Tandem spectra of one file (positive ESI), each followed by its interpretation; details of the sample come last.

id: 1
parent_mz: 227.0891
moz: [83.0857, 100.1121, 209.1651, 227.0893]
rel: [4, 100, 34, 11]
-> Composition C9H16NaO5+; not identified further. This ion alone may not settle the call. Much of the strong signal is not assigned to this ion. Retention 4.4 min.

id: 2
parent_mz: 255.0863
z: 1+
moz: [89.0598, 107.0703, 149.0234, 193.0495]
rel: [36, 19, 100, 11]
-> [M+H]+ of C12H14O6; best candidate, uncertain: 2-[2-(2-hydroxyethoxy)ethoxycarbonyl]benzoic acid, O=C(O)c1ccccc1C(=O)OCCOCCO. Class: Benzene and substituted derivatives. Retention 4.5 min.
Peak assignments: 89.0598 C4H9O2+; 107.0703 C4H11O3+; 149.0234 C8H5O3+; 193.0495 C10H9O4+ loss of C2H6O2
Candidates for C12H14O6 [M+H]+, with the chance of each: 2-[2-(2-hydroxyethoxy)ethoxycarbonyl]benzoic acid, O=C(O)c1ccccc1C(=O)OCCOCCO (0.57); bis(2-hydroxyethyl) benzene-1,2-dicarboxylate, O=C(OCCO)c1ccccc1C(=O)OCCO (0.05); something else (0.38)

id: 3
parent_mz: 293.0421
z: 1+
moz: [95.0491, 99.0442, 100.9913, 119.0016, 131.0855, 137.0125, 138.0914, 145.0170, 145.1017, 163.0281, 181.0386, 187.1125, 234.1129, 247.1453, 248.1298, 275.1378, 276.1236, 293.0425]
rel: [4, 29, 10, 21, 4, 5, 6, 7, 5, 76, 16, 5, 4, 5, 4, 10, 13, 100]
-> Composition C12H14KO6+; not identified further. This ion alone may not settle the call. Retention 4.5 min.

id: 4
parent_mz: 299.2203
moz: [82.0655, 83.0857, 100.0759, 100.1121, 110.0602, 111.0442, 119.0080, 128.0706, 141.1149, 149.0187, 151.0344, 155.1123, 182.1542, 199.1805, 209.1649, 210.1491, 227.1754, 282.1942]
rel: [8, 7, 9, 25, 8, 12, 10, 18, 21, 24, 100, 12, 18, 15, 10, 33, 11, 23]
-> Mass differences fit NH3 to 282.1942. Fragments with one fitting formula: 100.1121 C6H14N+, 83.0857 C6H11+, 82.0655 C5H8N+. No confident formula. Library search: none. Retention 4.5 min.

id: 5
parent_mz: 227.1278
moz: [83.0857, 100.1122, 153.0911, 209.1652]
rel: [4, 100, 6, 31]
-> Composition C12H19O4+; not identified further. A better scan would help confirm this. Much of the strong signal is not assigned to this ion. Retention 4.5 min.

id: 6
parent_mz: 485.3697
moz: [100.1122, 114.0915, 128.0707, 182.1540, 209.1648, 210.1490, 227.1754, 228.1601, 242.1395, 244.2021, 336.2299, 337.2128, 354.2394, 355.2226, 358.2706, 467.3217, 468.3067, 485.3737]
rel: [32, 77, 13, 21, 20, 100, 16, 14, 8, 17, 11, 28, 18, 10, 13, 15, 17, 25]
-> Ion C25H49N4O5+, likely [M+H]+ of C25H48N4O5; structure open. Class: Carboxylic acids and derivatives. A better scan would help confirm this. Retention 4.6 min.
Peak assignments: 100.1122 C6H14N+; 114.0915 C6H12NO+; 128.0707 C6H10NO2+; 182.1540 C11H20NO+; 209.1648 C12H21N2O+; 210.1490 C12H20NO2+; 227.1754 C12H23N2O2+; 228.1601 C12H22NO3+; 242.1395 C12H20NO4+; 244.2021 C12H26N3O2+; 336.2299 C20H32O4+•; 354.2394 C18H32N3O4+; 355.2226 C18H31N2O5+; 358.2706 C18H36N3O4+; 485.3737 C25H49N4O5+ precursor

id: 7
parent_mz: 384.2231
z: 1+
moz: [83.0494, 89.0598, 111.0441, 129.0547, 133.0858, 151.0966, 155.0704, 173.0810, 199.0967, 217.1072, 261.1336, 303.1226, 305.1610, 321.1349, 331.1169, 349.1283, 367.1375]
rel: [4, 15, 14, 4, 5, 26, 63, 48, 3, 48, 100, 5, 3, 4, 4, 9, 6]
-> Ion C16H34NO9+, likely [M+NH4]+ of C16H30O9; structure open. Retention 4.6 min.
Peak assignments: 89.0598 C4H9O2+; 111.0441 C6H7O2+; 129.0547 C6H9O3+; 133.0858 C6H13O3+; 151.0966 C6H15O4+; 155.0704 C8H11O3+; 173.0810 C8H13O4+

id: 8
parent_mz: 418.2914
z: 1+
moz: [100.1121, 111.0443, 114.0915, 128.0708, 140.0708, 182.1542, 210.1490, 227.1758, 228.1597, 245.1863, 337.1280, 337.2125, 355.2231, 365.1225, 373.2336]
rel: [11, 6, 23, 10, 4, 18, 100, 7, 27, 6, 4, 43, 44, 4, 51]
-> Ion formula probably C20H40N3O6+. Retention 4.6 min.
Peak assignments: 100.1121 C6H14N+; 111.0443 C6H7O2+; 114.0915 C6H12NO+; 128.0708 C6H10NO2+; 140.0708 C7H10NO2+; 182.1542 C11H20NO+; 210.1490 C12H20NO2+; 227.1758 C12H23N2O2+; 228.1597 C12H22NO3+; 245.1863 C12H25N2O3+; 337.2125 C18H29N2O4+ loss of C2H11NO2; 355.2231 C18H31N2O5+ loss of C2H9NO; 373.2336 C18H33N2O6+ loss of C2H7N

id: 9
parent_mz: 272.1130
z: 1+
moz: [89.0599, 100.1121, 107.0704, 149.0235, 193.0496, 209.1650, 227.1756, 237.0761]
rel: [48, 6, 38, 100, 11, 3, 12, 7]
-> [M+NH4]+ of C12H14O6; best candidate, uncertain: 2-[2-(2-hydroxyethoxy)ethoxycarbonyl]benzoic acid, O=C(O)c1ccccc1C(=O)OCCOCCO. Class: Benzene and substituted derivatives. Retention 4.6 min.
Peak assignments: 89.0599 C4H9O2+; 107.0704 C4H11O3+; 149.0235 C8H5O3+; 193.0496 C10H9O4+ loss of C2H9NO2; 237.0761 C12H13O5+ loss of H2O + NH3
Candidates for C12H14O6 [M+NH4]+, with the chance of each: 2-[2-(2-hydroxyethoxy)ethoxycarbonyl]benzoic acid, O=C(O)c1ccccc1C(=O)OCCOCCO (0.65); something else (0.35)

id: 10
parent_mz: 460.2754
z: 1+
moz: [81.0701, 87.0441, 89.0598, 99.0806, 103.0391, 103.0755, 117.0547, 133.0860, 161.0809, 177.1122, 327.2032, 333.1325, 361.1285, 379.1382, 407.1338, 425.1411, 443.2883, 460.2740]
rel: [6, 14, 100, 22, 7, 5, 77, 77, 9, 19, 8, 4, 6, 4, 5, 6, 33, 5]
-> [M+NH4]+ of C19H38O11; best candidate, uncertain: COC(=O)COCCOCCOCCOCCOCCOCCOCCOCCO. Class: Carboxylic acids and derivatives. Retention 4.6 min.
Peak assignments: 81.0701 C6H9+; 87.0441 C4H7O2+; 89.0598 C4H9O2+; 99.0806 C6H11O+; 103.0391 C4H7O3+; 103.0755 C5H11O2+; 117.0547 C5H9O3+; 133.0860 C6H13O3+; 161.0809 C7H13O4+; 177.1122 C8H17O4+; 327.2032 C14H31O8+; 460.2740 C19H42NO11+ precursor
Candidates for C19H38O11 [M+NH4]+, with the chance of each: COC(=O)COCCOCCOCCOCCOCCOCCOCCOCCO (0.69); O=C(O)CCOCCOCCOCCOCCOCCOCCOCCOCCO (0.05); something else (0.26)

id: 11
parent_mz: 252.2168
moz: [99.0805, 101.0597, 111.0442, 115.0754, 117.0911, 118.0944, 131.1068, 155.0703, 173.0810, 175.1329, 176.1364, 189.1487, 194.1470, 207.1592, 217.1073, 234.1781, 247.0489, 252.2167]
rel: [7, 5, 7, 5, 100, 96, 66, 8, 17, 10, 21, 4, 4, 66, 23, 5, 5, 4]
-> Ion C12H30NO4+, likely [M+NH4]+ of C12H26O4; structure open. Class: Organooxygen compounds. Retention 4.7 min.
Peak assignments: 99.0805 C6H11O+; 101.0597 C5H9O2+; 115.0754 C6H11O2+; 117.0911 C6H13O2+; 131.1068 C7H15O2+; 175.1329 C9H19O3+ loss of C3H11NO; 189.1487 C10H21O3+ loss of C2H9NO; 207.1592 C10H23O4+ loss of C2H7N; 252.2167 C12H30NO4+ precursor

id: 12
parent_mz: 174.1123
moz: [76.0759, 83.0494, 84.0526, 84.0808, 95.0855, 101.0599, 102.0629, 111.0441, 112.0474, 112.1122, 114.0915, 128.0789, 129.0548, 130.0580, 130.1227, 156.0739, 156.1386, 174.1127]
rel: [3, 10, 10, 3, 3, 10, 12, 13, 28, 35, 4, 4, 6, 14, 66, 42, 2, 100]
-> Composition C8H16NO3+; not identified further. A better scan would help confirm this. Retention 4.7 min.
Peak assignments: 76.0759 C3H10NO+ loss of C5H6O2; 83.0494 C5H7O+ loss of C3H9NO2; 84.0808 C5H10N+ loss of C3H6O3; 95.0855 C7H11+ loss of CH5NO3; 101.0599 C5H9O2+ loss of C3H7NO; 111.0441 C6H7O2+ loss of C2H9NO; 112.1122 C7H14N+ loss of CH2O3; 114.0915 C6H12NO+ loss of C2H4O2; 129.0548 C6H9O3+ loss of C2H7N; 130.1227 C7H16NO+ loss of CO2; 174.1127 C8H16NO3+ precursor

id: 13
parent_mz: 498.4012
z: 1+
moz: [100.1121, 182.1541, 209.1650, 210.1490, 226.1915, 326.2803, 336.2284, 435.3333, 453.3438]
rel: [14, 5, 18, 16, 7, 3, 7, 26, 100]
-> Ion formula probably C25H56NO8+. The call may need more than this one scan. Retention 4.7 min.
Peak assignments: 182.1541 C11H20NO+; 210.1490 C12H20NO2+; 435.3333 C23H47O7+ loss of C2H9NO; 453.3438 C23H49O8+ loss of C2H7N
Candidates for C25H52O8 [M+NH4]+, with the chance of each: CCCCCCCCCCCOCCOCCOCCOCCOCCOCCOCCO (0.35); something else (0.65)

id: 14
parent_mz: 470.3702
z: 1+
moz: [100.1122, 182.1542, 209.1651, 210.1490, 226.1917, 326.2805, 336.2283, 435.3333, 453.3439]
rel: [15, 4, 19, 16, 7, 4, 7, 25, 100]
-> [M+NH4]+ of C24H44N4O4; best candidate, uncertain: O=C1CCCCC(=O)NCCCCCCNC(=O)CCCCC(=O)NCCCCCCN1. Class: Lactams. Retention 4.7 min.
Peak assignments: 100.1122 C6H14N+; 182.1542 C11H20NO+; 209.1651 C12H21N2O+; 210.1490 C12H20NO2+; 226.1917 C12H24N3O+; 435.3333 C24H43N4O3+ loss of H2O + NH3; 453.3439 C24H45N4O4+ loss of NH3
Candidates for C24H44N4O4 [M+NH4]+, with the chance of each: O=C1CCCCC(=O)NCCCCCCNC(=O)CCCCC(=O)NCCCCCCN1 (0.68); something else (0.32)

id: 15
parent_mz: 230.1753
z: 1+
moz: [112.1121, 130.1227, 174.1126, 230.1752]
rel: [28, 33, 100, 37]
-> Likely Icaridin, CCC(C)OC(=O)N1CCCCC1CCO (C12H23NO3, [M+H]+). Class: Piperidines. Retention 4.7 min.
Peak assignments: 112.1121 C7H14N+; 130.1227 C7H16NO+ (piece *N1CCCCC1CCO); 174.1126 C8H16NO3+ (piece *OC(=O)N1CCCCC1CCO); 230.1752 C12H24NO3+ precursor
Candidates for C12H23NO3 [M+H]+, with the chance of each: Icaridin, CCC(C)OC(=O)N1CCCCC1CCO (0.81); something else (0.19)

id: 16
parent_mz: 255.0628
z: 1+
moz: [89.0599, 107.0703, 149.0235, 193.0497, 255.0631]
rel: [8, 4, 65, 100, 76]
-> Ion formula probably C10H16KO5+. This ion alone may not settle the call. Retention 4.8 min.

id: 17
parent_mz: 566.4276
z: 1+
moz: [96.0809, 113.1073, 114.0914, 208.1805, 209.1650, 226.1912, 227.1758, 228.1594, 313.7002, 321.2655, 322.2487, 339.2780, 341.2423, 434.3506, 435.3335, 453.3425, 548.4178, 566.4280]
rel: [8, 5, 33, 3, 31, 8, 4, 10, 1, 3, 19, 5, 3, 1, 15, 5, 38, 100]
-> [M+H]+ of C30H55N5O5; best candidate, uncertain: O=C1CCCCCNC(=O)CCCCCNC(=O)CCCCCNC(=O)CCCCCNC(=O)CCCCCN1. Retention 4.9 min.
Peak assignments: 96.0809 C6H10N+; 113.1073 C6H13N2+; 114.0914 C6H12NO+; 208.1805 C12H22N3+; 209.1650 C12H21N2O+; 226.1912 C12H24N3O+; 227.1758 C12H23N2O2+; 228.1594 C12H22NO3+; 322.2487 C18H32N3O2+; 435.3335 C24H43N4O3+; 453.3425 C24H45N4O4+; 548.4178 C30H54N5O4+ loss of H2O; 566.4280 C30H56N5O5+ precursor
Candidates for C30H55N5O5 [M+H]+, with the chance of each: O=C1CCCCCNC(=O)CCCCCNC(=O)CCCCCNC(=O)CCCCCNC(=O)CCCCCN1 (0.58); something else (0.42)

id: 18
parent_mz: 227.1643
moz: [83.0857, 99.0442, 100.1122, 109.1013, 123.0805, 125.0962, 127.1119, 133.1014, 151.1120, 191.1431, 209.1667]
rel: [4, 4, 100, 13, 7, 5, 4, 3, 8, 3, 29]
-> Ion C13H23O3+, likely [M+H]+ of C13H22O3; structure open. Much of the strong signal is not assigned to this ion. Retention 5.0 min.

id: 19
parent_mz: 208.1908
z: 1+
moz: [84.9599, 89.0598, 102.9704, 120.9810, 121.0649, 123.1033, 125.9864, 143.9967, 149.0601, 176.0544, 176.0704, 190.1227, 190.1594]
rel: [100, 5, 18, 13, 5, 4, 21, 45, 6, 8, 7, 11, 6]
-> Ion formula probably C10H26NO3+. The call may need more than this one scan. Much of the strong signal is not assigned to this ion. Retention 5.0 min.

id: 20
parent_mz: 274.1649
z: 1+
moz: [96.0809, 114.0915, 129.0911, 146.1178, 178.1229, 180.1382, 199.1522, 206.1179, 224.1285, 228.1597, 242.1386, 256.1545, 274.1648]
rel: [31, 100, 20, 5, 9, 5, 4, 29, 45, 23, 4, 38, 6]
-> [M+H]+ of C13H23NO5; best candidate, uncertain: 6-[(6-methoxy-6-oxohexyl)amino]-6-oxohexanoic acid, COC(=O)CCCCCNC(=O)CCCCC(=O)O. Class: Fatty Acyls. Retention 5.0 min.
Peak assignments: 96.0809 C6H10N+; 114.0915 C6H12NO+; 129.0911 C7H13O2+; 146.1178 C7H16NO2+; 178.1229 C11H16NO+ loss of C2H8O4; 180.1382 C11H18NO+ loss of C2H6O4; 206.1179 C12H16NO2+ loss of CH8O3; 224.1285 C12H18NO3+ loss of CH6O2; 228.1597 C12H22NO3+ loss of CH2O2; 242.1386 C12H20NO4+ loss of CH4O; 256.1545 C13H22NO4+ loss of H2O; 274.1648 C13H24NO5+ precursor
Candidates for C13H23NO5 [M+H]+, with the chance of each: 6-[(6-methoxy-6-oxohexyl)amino]-6-oxohexanoic acid, COC(=O)CCCCCNC(=O)CCCCC(=O)O (0.67); something else (0.33)

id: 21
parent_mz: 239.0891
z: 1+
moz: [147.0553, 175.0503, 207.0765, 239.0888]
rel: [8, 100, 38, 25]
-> Composition C10H16NaO5+; not identified further. This ion alone may not settle the call. Much of the strong signal is not assigned to this ion. Retention 5.0 min.

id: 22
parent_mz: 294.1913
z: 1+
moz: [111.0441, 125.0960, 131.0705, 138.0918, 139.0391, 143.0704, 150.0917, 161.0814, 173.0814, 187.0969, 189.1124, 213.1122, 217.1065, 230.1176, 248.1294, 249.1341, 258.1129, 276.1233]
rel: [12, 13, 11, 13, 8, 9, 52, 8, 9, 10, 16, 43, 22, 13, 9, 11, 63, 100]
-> Ion formula probably C13H28NO6+. A better scan would help confirm this. Retention 5.0 min.
Peak assignments: 111.0441 C6H7O2+; 125.0960 C8H13O+; 131.0705 C6H11O3+; 139.0391 C7H7O3+; 143.0704 C7H11O3+; 150.0917 C9H12NO+; 161.0814 C7H13O4+; 189.1124 C9H17O4+; 213.1122 C11H17O4+ loss of C2H11NO2; 217.1065 C10H17O5+ loss of C3H11NO; 249.1341 C11H21O6+ loss of C2H7N

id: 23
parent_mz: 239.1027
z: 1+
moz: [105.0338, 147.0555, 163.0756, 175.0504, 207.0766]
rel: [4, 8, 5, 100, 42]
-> Ion C11H15N2O4+, likely [M+H]+ of C11H14N2O4; structure open. Class: Benzene and substituted derivatives. Retention 5.1 min.
Peak assignments: 147.0555 C8H7N2O+ loss of C3H8O3; 163.0756 C10H11O2+ loss of CH4N2O2; 175.0504 C9H7N2O2+ loss of C2H8O2; 207.0766 C10H11N2O3+ loss of CH4O
Candidates for C11H14N2O4 [M+H]+, with the chance of each: Obtucarbamate A, COC(=O)Nc1ccc(C)c(NC(=O)OC)c1 (0.18); Obtucarbamate B, COC(=O)Nc1cccc(NC(=O)OC)c1C (0.07); something else (0.75)

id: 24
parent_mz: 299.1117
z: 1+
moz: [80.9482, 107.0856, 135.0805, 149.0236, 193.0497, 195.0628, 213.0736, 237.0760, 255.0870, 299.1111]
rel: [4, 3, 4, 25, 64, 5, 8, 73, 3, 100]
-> [M+H]+ of C14H18O7; best candidate, uncertain: O=C(OCCO)c1ccc(C(=O)OCCOCCO)cc1. Class: Benzene and substituted derivatives. Retention 5.1 min.
Peak assignments: 135.0805 C9H11O+; 149.0236 C8H5O3+; 193.0497 C10H9O4+; 237.0760 C12H13O5+ loss of C2H6O2; 255.0870 C12H15O6+ loss of C2H4O; 299.1111 C14H19O7+ precursor
Candidates for C14H18O7 [M+H]+, with the chance of each: O=C(OCCO)c1ccc(C(=O)OCCOCCO)cc1 (0.65); something else (0.35)

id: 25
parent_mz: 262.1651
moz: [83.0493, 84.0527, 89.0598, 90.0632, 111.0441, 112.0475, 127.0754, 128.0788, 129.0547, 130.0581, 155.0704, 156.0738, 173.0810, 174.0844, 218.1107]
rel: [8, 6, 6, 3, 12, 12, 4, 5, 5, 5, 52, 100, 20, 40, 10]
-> Ion formula probably C12H24NO5+. A better scan would help confirm this. Much of the strong signal is not assigned to this ion. Retention 5.1 min.

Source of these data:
Source given for the study: environmental samples
Acquired on: Q Exactive
Material: reef water dissolved organic matter
Setting: coral reef
Dataset: Moorea2021 Diel PearlJam Recharge
